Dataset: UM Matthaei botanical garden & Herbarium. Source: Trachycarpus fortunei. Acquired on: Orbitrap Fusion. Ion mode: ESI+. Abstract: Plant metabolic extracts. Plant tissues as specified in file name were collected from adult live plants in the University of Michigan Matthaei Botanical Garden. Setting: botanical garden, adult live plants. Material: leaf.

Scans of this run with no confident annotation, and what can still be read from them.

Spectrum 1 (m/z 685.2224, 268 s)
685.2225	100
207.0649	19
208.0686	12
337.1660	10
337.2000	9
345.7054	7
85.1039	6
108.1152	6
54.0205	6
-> C31H38N2NaO14+; most likely C31H38N2O14 as [M+Na]+. No structure assigned. Another ion of the same compound would help confirm this.

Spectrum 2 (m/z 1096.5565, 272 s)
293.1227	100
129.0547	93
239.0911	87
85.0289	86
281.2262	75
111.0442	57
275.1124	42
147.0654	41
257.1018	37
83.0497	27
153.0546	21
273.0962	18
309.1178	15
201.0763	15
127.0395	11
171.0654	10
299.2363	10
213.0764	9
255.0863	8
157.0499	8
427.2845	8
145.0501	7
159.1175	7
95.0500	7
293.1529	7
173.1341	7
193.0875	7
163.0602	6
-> Fragments: 293.1227 C12H21O8+, 239.0911 C12H15O5+, 129.0547 C6H9O3+, 85.0289 C4H5O2+. C51H86NO24+; most likely C51H82O24 as [M+NH4]+. No structure assigned.

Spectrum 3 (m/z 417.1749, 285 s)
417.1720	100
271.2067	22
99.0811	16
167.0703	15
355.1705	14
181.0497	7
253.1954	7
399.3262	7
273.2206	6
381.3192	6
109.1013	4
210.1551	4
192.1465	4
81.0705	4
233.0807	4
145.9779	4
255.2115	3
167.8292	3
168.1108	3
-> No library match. No confident formula. Low-mass fragments fit 109.1013 C8H13+, 99.0811 C6H11O+, 81.0705 C6H9+.

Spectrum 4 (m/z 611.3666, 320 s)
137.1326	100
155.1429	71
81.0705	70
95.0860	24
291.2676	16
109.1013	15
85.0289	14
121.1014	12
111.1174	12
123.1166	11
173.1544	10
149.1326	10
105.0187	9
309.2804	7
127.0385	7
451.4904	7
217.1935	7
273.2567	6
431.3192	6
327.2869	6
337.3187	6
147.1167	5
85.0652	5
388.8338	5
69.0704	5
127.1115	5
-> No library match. No confident formula. Low-mass fragments fit 137.1326 C10H17+, 109.1013 C8H13+, 95.0860 C7H11+, 85.0289 C4H5O2+, 81.0705 C6H9+.

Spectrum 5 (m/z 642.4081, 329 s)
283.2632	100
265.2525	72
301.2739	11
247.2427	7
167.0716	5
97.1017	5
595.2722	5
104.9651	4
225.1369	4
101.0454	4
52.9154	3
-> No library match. No confident formula.

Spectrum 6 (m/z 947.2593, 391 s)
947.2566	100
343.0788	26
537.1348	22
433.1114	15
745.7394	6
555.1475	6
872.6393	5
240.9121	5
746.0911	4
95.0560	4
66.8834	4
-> Fragment formulas: 537.1348 C26H26NaO11+, 343.0788 C16H16NaO7+. C45H48NaO21+; most likely C45H48O21 as [M+Na]+. No structure assigned.
Chance of each structure for C45H48O21 [M+Na]+: COc1cc(C=CC(=O)OCC2OC(COC(=O)C=Cc3ccc(O)cc3)(OC3OC(COC(C)=O)C(O)C(O)C3OC(C)=O)C(OC(=O)C=Cc3ccc(O)c(OC)c3)C2O)ccc1O 0.17; none of these 0.83

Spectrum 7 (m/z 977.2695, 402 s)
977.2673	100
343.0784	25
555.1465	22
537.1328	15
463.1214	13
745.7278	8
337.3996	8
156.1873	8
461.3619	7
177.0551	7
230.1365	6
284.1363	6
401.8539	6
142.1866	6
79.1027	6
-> C46H50NaO22+; most likely C46H50O22 as [M+Na]+. No structure assigned. Likely class: Carboxylic acids and derivatives. A better scan would help confirm this.
Chance of each structure for C46H50O22 [M+Na]+: COc1cc(C=CC(=O)OCC2OC(CO)(OC3OC(COC(C)=O)C(OC(=O)C=Cc4ccc(O)c(OC)c4)C(O)C3OC(C)=O)C(OC(=O)C=Cc3ccc(O)c(OC)c3)C2O)ccc1O (in silico) 0.07; COc1cc(C=CC(=O)OCC2OC(CO)(OC3OC(COC(=O)C=Cc4ccc(O)c(OC)c4)C(OC(C)=O)C(O)C3OC(C)=O)C(OC(=O)C=Cc3ccc(O)c(OC)c3)C2O)ccc1O (in silico) 0.03; none of these 0.90

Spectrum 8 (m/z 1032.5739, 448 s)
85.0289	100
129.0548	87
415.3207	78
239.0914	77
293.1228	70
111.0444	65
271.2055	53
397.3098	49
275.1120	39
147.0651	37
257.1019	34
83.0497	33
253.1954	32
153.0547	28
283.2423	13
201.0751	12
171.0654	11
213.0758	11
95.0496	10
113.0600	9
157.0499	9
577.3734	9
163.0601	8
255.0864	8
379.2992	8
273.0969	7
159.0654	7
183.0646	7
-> [M+NH4]+ of C51H82O20; a weak lead is CC1CCC2(OC1)OC1CC3C4CC=C5CC(OC6OC(CO)C(OC7OC(C)C(O)C(O)C7O)C(O)C6OC6OC(C)C(OC7OC(C)C(O)C(O)C7O)C(O)C6O)CCC5(C)C4CCC3(C)C1C2C or something close to it. Likely class: Steroids and steroid derivatives.
